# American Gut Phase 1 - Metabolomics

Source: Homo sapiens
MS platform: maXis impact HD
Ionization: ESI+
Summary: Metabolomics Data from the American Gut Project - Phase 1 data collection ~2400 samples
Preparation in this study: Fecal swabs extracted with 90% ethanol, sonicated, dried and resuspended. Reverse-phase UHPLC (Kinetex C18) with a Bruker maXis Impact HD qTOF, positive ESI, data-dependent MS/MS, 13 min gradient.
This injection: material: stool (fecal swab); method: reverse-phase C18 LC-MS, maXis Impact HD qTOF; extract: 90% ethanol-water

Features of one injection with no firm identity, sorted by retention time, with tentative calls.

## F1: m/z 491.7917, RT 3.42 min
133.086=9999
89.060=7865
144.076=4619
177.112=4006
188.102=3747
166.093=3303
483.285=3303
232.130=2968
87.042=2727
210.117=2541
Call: Fragments with one fitting formula: 133.086 C6H13O3+, 89.060 C4H9O2+. Commonly read as 133.086 (polyethylene glycol unit), 89.060 (polyethylene glycol unit), though other structures fit. No confident formula. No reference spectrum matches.

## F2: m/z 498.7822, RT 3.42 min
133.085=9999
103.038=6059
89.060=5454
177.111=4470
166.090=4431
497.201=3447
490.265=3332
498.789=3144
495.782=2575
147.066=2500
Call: Fragments with one fitting formula: 103.038 C4H7O3+, 89.060 C4H9O2+. Commonly read as 89.060 (polyethylene glycol unit), though other structures fit. No confident formula. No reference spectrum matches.

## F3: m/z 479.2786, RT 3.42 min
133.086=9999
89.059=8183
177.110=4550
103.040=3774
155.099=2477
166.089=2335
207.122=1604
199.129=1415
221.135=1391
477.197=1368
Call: Fragments with one fitting formula: 103.040 C4H7O3+, 89.059 C4H9O2+. Commonly read as 89.059 (polyethylene glycol unit), though other structures fit. No confident formula. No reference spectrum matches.

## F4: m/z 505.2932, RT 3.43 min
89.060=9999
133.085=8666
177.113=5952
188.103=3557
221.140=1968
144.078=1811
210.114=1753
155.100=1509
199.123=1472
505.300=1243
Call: Fragments with one fitting formula: 89.060 C4H9O2+. Commonly read as 89.060 (polyethylene glycol unit), though other structures fit. No confident formula. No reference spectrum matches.

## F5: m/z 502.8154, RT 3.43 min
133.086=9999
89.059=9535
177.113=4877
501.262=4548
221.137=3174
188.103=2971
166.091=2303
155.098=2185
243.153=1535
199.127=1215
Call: Fragments with one fitting formula: 89.059 C4H9O2+. Commonly read as 89.059 (polyethylene glycol unit), though other structures fit. No confident formula. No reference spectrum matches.

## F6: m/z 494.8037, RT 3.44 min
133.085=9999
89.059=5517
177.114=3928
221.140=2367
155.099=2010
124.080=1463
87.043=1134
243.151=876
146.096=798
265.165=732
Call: Fragments with one fitting formula: 146.096 C10H12N+, 89.059 C4H9O2+, 87.043 C4H7O2+. Commonly read as 89.059 (polyethylene glycol unit), though other structures fit. No confident formula. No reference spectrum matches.

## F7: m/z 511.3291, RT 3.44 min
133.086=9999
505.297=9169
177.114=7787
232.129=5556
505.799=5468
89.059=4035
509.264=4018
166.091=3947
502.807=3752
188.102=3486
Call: Tentative composition C28H47O8+. This scan alone may not settle the call. Some main peaks are unassigned, so the spectrum may be mixed.

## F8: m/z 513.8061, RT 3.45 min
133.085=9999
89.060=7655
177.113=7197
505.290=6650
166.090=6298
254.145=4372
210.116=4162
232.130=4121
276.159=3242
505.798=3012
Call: Fragments with one fitting formula: 89.060 C4H9O2+. Commonly read as 89.060 (polyethylene glycol unit), though other structures fit. No confident formula. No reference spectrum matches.

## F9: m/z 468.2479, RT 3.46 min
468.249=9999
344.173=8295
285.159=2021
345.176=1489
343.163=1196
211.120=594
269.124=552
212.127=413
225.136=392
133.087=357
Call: Tentative composition C26H34N3O5+. May be an in-source fragment. (p = 0.75).
Peak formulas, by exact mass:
- m/z 212.127 C11H18NO3+
- m/z 285.159 C17H21N2O2+ (loss of C9H13NO3)
- m/z 343.163 C19H23N2O4+ (loss of C7H11NO)
- m/z 344.173 C19H24N2O4+•
- m/z 468.249 C26H34N3O5+ precursor

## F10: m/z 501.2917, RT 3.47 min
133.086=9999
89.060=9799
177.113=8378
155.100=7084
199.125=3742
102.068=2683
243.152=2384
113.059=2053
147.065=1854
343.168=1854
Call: Tentative composition C22H45O12+. This scan alone may not settle the call.

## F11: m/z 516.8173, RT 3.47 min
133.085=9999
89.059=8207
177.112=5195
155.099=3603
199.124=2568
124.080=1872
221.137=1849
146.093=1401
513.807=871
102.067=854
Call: Fragments with one fitting formula: 89.059 C4H9O2+. Commonly read as 89.059 (polyethylene glycol unit), though other structures fit. No confident formula. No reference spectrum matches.

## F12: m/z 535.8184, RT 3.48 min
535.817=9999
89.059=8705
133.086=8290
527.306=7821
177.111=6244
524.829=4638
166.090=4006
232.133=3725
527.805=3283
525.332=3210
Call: Fragments with one fitting formula: 133.086 C6H13O3+, 89.059 C4H9O2+. Commonly read as 133.086 (polyethylene glycol unit), 89.059 (polyethylene glycol unit), though other structures fit. No confident formula. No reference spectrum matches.

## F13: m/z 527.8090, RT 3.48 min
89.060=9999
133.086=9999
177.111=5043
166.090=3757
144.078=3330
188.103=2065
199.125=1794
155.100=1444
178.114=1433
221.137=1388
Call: Fragments with one fitting formula: 89.060 C4H9O2+. Commonly read as 89.060 (polyethylene glycol unit), though other structures fit. No confident formula. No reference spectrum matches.

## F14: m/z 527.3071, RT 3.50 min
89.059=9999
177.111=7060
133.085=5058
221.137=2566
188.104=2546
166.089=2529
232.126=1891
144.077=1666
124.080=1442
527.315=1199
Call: Tentative composition C24H47O12+. This scan alone may not settle the call. (p = 0.81).
Peak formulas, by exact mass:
- m/z 89.059 C4H9O2+
- m/z 133.085 C6H13O3+
- m/z 177.111 C8H17O4+
- m/z 221.137 C10H21O5+

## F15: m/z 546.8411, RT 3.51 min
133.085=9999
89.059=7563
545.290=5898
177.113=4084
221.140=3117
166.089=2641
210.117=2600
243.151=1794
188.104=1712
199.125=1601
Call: Fragments with one fitting formula: 89.059 C4H9O2+. Commonly read as 89.059 (polyethylene glycol unit), though other structures fit. No confident formula. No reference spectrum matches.
